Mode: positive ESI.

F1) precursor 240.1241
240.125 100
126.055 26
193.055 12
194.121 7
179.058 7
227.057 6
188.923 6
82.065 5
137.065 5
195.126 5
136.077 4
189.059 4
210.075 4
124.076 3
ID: Ion formula probably C12H18NO4+. Eluted at 220 s.

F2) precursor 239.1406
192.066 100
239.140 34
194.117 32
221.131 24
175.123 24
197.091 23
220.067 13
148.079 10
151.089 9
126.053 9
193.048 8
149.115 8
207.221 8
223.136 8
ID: Ion formula probably C12H19N2O3+. A better scan would help confirm this. Eluted at 214 s.

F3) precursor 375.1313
375.132 100 C17H19N4O6+ precursor
243.088 32 C12H11N4O2+
360.166 10
357.119 10 C17H17N4O5+ (loss of H2O)
285.100 9 C14H13N4O3+ (loss of C3H6O3)
172.089 5
216.076 5 C11H10N3O2+
339.107 4
171.083 4
240.124 3
358.126 3
97.026 3
85.029 3 C4H5O2+
286.109 3 C16H16NO4+ (loss of CH3N3O2)
ID: Ion formula probably C17H19N4O6+. Estimated probability 0.60. Eluted at 227 s.
Possible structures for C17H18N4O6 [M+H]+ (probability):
- 0.15 Vitamin B2 aldehyde, Cc1cc2nc3c(=O)[nH]c(=O)nc-3n(CC(O)C(O)C(O)C=O)c2cc1C
- 0.09 Cc1cc2nc3c(=O)[nH]c(=O)nc-3n(CC3OC(O)C(O)C3O)c2cc1C
- 0.08 Cc1cc2nc3c(=O)[nH]c(=O)nc-3n(CC(O)C(O)C(=O)CO)c2cc1C
- 0.06 1-(a-ribofuranosyl)-lumichrome, Cc1cc2nc3c(=O)[nH]c(=O)n(C4OC(CO)C(O)C4O)c3nc2cc1C
- 0.62 something else

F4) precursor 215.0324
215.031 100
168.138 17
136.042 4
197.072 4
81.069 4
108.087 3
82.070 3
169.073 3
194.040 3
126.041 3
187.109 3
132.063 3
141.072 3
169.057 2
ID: The ion is C10H8NaO4+. Another ion of the same compound would help confirm this. Eluted at 214 s.

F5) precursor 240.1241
240.124 100 C12H18NO4+ precursor
126.055 22 C6H8NO2+
127.058 2
ID: Ion formula probably C12H18NO4+. A better scan would help confirm this. Estimated probability 0.73. Eluted at 225 s.

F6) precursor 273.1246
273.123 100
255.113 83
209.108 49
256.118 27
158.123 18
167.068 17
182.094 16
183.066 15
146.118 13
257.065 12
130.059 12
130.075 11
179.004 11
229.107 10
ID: The ion is C15H17N2O3+. A better scan would help confirm this. Eluted at 218 s.

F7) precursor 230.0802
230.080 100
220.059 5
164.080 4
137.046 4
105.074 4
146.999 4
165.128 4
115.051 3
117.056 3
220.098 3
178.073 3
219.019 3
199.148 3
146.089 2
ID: The ion is C11H13NNaO3+. Another ion of the same compound would help confirm this. Eluted at 233 s.

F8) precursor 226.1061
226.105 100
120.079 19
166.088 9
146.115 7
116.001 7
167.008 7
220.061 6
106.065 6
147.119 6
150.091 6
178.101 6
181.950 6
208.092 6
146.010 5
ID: No confident formula. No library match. Eluted at 232 s.

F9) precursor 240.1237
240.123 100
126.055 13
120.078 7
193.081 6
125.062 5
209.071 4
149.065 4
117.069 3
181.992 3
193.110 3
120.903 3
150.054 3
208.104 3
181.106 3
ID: Ion formula probably C12H18NO4+. A better scan would help confirm this. Eluted at 234 s.

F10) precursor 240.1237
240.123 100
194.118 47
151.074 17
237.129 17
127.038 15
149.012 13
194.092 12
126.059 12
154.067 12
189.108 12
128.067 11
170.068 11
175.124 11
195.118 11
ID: Likely formula C12H17NO4 ([M+H]+, ion C12H18NO4+). Eluted at 218 s.

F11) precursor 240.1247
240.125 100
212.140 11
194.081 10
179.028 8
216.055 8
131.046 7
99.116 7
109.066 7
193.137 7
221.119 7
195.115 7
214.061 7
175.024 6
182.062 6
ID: Ion formula probably C12H18NO4+. A better scan would help confirm this. Eluted at 222 s.

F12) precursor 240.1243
240.124 100 C12H18NO4+ precursor
126.056 24 C6H8NO2+
127.057 2
196.097 2 C10H14NO3+ (loss of C2H4O)
180.102 1 C10H14NO2+ (loss of C2H4O2)
ID: Likely formula C12H17NO4 ([M+H]+, ion C12H18NO4+). A better scan would help confirm this. Estimated probability 0.71. Eluted at 228 s.

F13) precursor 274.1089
274.106 100 C15H16NO4+ precursor
228.103 37 C14H14NO2+ (loss of CH2O2)
136.038 22
126.055 17 C6H8NO2+
229.106 15
201.092 8 C13H13O2+ (loss of C2H3NO2)
120.081 8 C8H10N+
255.086 7
235.066 5
154.084 5
173.098 5 C12H13O+
168.103 4
176.110 4
124.081 4
ID: Likely formula C15H15NO4 ([M+H]+, ion C15H16NO4+). Estimated probability 0.81. Eluted at 230 s.

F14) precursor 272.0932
244.099 100 C14H14NO3+ (loss of CO)
198.092 66 C13H12NO+ (loss of C2H2O3)
226.088 51 C14H12NO2+ (loss of CH2O2)
272.093 28 C15H14NO4+ precursor
181.066 25 C13H9O+ (loss of C2H5NO3)
245.105 23
196.078 18 C13H10NO+ (loss of C2H4O3)
227.089 12
270.127 9
183.069 9
154.063 9
199.097 8
184.073 8
166.132 8
ID: Likely formula C15H13NO4 ([M+H]+, ion C15H14NO4+). Estimated probability 0.81. Eluted at 228 s.

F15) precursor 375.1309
375.131 100 C17H19N4O6+ precursor
243.089 41 C12H11N4O2+
357.118 18 C17H17N4O5+ (loss of H2O)
360.166 12
172.088 10
285.100 7
216.076 4 C11H10N3O2+
215.085 4
360.114 4
210.117 4
214.095 4
373.134 4
198.067 3 C11H8N3O+
339.108 3 C17H15N4O4+ (loss of 2 H2O)
ID: Likely formula C17H18N4O6 ([M+H]+, ion C17H19N4O6+). Likely class: Pteridines and derivatives. Estimated probability 0.82. Eluted at 226 s.
Possible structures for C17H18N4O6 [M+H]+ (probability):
- 0.19 Vitamin B2 aldehyde, Cc1cc2nc3c(=O)[nH]c(=O)nc-3n(CC(O)C(O)C(O)C=O)c2cc1C
- 0.17 Cc1cc2nc3c(=O)[nH]c(=O)nc-3n(CC(O)C(O)C(=O)CO)c2cc1C
- 0.08 1-(a-ribofuranosyl)-lumichrome, Cc1cc2nc3c(=O)[nH]c(=O)n(C4OC(CO)C(O)C4O)c3nc2cc1C
- 0.56 something else

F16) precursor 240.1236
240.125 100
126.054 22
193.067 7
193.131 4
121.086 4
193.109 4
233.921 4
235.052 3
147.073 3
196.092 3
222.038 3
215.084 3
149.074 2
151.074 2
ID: Ion formula probably C12H18NO4+. Eluted at 234 s.

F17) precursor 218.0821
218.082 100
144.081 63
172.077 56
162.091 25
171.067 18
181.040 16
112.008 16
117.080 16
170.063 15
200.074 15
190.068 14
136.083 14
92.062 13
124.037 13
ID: Ion formula probably C12H12NO3+. Eluted at 227 s.

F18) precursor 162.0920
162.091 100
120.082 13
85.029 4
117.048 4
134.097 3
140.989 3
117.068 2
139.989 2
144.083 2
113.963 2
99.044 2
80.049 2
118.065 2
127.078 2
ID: Likely formula C10H11NO ([M+H]+, ion C10H12NO+). Eluted at 226 s.

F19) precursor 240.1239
240.124 100 C12H18NO4+ precursor
126.055 28 C6H8NO2+
128.060 1
218.045 1
ID: Ion formula probably C12H18NO4+. Estimated probability 0.60. Eluted at 224 s.

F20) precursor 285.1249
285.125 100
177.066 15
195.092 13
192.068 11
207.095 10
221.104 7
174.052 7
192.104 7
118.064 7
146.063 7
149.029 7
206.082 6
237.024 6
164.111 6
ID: Ion formula probably C16H17N2O3+. A better scan would help confirm this. Eluted at 214 s.

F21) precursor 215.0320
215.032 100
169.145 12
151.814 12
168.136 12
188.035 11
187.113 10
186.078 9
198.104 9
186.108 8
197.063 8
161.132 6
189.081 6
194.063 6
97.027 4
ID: Ion formula probably C10H8NaO4+. Another ion of the same compound would help confirm this. Eluted at 215 s.

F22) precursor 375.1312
375.131 100 C17H19N4O6+ precursor
243.089 41 C12H11N4O2+
357.130 13
172.088 9 C10H10N3+
360.164 7
285.099 7 C14H13N4O3+ (loss of C3H6O3)
216.079 6
244.089 5 C16H10N3+
86.097 4 C5H12N+
200.082 4 C11H10N3O+
214.099 4 C12H12N3O+
286.115 4
373.180 4
343.146 3
ID: Likely formula C17H18N4O6 ([M+H]+, ion C17H19N4O6+). A better scan would help confirm this. Estimated probability 0.80. Eluted at 228 s.
Possible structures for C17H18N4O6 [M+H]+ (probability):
- 0.11 Vitamin B2 aldehyde, Cc1cc2nc3c(=O)[nH]c(=O)nc-3n(CC(O)C(O)C(O)C=O)c2cc1C
- 0.09 1-(a-ribofuranosyl)-lumichrome, Cc1cc2nc3c(=O)[nH]c(=O)n(C4OC(CO)C(O)C4O)c3nc2cc1C
- 0.05 Cc1cc2nc3c(=O)[nH]c(=O)nc-3n(CC3OC(O)C(O)C3O)c2cc1C
- 0.75 something else

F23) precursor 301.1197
301.119 100 C16H17N2O4+ precursor
283.109 93 C16H15N2O3+ (loss of H2O)
211.091 25
169.076 15 C11H9N2+
159.094 14
239.084 14 C14H11N2O2+ (loss of C2H6O2)
99.082 13 C6H11O+
168.068 11 C11H8N2+•
185.070 10 C11H9N2O+
236.095 10 C15H12N2O+•
175.120 9
299.146 9
284.112 8
175.044 8
ID: Ion formula probably C16H17N2O4+. Estimated probability 0.60. Eluted at 223 s.
Possible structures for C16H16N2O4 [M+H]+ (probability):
- 0.14 3,4,5-trihydroxy-1-(9H-pyrido[3,4-b]indol-1-yl)pentan-1-one, O=C(CC(O)C(O)CO)c1nccc2c1[nH]c1ccccc12
- 0.86 something else

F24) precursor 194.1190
120.081 100 C8H10N+ (loss of C3H6O2)
194.117 68 C11H16NO2+ precursor
148.074 16
121.081 11
135.045 6 C8H7O2+ (loss of C3H9N)
149.059 6
166.081 5
131.124 4
152.040 4
165.054 4
183.000 4
ID: Likely formula C11H15NO2 ([M+H]+, ion C11H16NO2+). A better scan would help confirm this. Estimated probability 0.85. Eluted at 219 s.
Possible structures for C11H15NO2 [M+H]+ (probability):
- 0.21 Ethyl L-phenylalanate, CCOC(=O)C(N)Cc1ccccc1
- 0.79 something else

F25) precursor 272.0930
244.096 100 C14H14NO3+ (loss of CO)
198.092 82 C13H12NO+ (loss of C2H2O3)
226.086 47 C14H12NO2+ (loss of CH2O2)
272.091 45 C15H14NO4+ precursor
181.066 26 C13H9O+ (loss of C2H5NO3)
245.104 17
196.077 16 C13H10NO+ (loss of C2H4O3)
197.086 13
183.069 12 C12H9NO+•
190.120 11
270.081 9
214.071 8
199.090 8
228.104 8 C14H14NO2+ (loss of CO2)
ID: Likely formula C15H13NO4 ([M+H]+, ion C15H14NO4+). Estimated probability 0.87. Eluted at 225 s.

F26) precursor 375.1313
375.131 100 C17H19N4O6+ precursor
243.090 46
357.122 35 C17H17N4O5+ (loss of H2O)
213.089 17 C9H13N2O4+
216.076 17 C11H10N3O2+
328.103 11
244.098 11 C14H14NO3+
172.086 9 C10H10N3+
214.096 9 C12H12N3O+
359.126 8
184.088 7 C11H10N3+
272.099 7 C11H16N2O6+•
197.117 7
228.122 7
ID: Ion formula probably C17H19N4O6+. Estimated probability 0.60. Eluted at 224 s.
Possible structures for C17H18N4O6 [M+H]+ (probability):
- 0.20 Vitamin B2 aldehyde, Cc1cc2nc3c(=O)[nH]c(=O)nc-3n(CC(O)C(O)C(O)C=O)c2cc1C
- 0.07 1-(a-ribofuranosyl)-lumichrome, Cc1cc2nc3c(=O)[nH]c(=O)n(C4OC(CO)C(O)C4O)c3nc2cc1C
- 0.04 Cc1cc2nc3c(=O)[nH]c(=O)nc-3n(CC(O)C(O)C(=O)CO)c2cc1C
- 0.69 something else

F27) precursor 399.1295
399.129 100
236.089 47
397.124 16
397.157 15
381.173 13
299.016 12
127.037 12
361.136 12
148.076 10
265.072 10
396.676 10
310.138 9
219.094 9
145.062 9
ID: Ion formula probably C17H20N4NaO6+. Another ion of the same compound would help confirm this. Eluted at 220 s.

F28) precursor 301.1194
283.106 100 C16H15N2O3+ (loss of H2O)
301.119 62 C16H17N2O4+ precursor
211.088 29 C13H11N2O+ (loss of C3H6O3)
284.104 22
265.100 15 C16H13N2O2+ (loss of 2 H2O)
299.085 12
253.096 11 C15H13N2O2+ (loss of CH4O2)
222.083 11
284.155 10
185.069 10
193.076 10 C13H9N2+
239.086 9
240.123 9
167.064 9
ID: Likely formula C16H16N2O4 ([M+H]+, ion C16H17N2O4+). Estimated probability 0.81. Eluted at 224 s.
Possible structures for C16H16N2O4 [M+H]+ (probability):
- 0.29 3,4,5-trihydroxy-1-(9H-pyrido[3,4-b]indol-1-yl)pentan-1-one, O=C(CC(O)C(O)CO)c1nccc2c1[nH]c1ccccc12
- 0.71 something else

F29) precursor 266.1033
192.065 100 C10H10NO3+ (loss of C3H6O2)
266.105 48 C13H16NO5+ precursor
108.046 44
148.074 23
120.081 19 C8H10N+
146.061 19 C9H8NO+
220.137 17
226.102 16
208.095 13
136.076 13 C8H10NO+
175.077 13
193.029 13
131.047 12
187.084 11
ID: Likely formula C13H15NO5 ([M+H]+, ion C13H16NO5+). Estimated probability 0.83. Eluted at 232 s.
Possible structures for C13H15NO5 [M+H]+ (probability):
- 0.04 CCOC(=O)C1COC(=O)c2c(cccc2OC)N1
- 0.04 CCOC(=O)C(=O)c1c(C)c(C(=O)O)n2c1CCC2
- 0.03 CCOC(=O)C(O)C1Nc2cc(C)ccc2OC1=O
- 0.89 something else

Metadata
Source: Mus musculus
Acquired on: maXis
Preparation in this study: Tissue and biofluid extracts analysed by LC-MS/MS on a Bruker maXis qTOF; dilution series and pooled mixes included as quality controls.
Treatment: saline, Streptococcus
Material: liver
Dataset: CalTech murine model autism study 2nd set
